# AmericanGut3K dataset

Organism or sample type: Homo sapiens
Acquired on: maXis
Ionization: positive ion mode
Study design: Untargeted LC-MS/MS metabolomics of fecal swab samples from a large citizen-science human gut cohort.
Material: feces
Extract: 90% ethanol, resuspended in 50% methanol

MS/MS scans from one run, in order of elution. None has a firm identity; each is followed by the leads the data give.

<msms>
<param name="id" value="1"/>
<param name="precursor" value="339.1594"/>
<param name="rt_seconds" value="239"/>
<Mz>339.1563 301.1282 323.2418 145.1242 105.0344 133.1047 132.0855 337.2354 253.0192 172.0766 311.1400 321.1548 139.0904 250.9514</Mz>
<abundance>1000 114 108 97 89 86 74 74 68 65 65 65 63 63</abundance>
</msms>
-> Tentative composition C21H23O4+.

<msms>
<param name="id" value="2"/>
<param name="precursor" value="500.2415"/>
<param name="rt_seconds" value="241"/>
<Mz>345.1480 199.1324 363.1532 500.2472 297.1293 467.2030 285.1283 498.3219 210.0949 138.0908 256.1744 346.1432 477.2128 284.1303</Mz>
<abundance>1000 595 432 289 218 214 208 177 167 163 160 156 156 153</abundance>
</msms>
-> No confident match or formula.

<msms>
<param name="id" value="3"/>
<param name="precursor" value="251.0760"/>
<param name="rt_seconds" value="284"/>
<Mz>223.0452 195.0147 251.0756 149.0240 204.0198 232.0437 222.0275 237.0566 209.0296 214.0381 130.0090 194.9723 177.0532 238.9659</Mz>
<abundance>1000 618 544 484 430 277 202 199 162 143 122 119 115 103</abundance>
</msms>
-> Mass differences fit C2H4 to 223.0452, C3H6 to 209.0296.
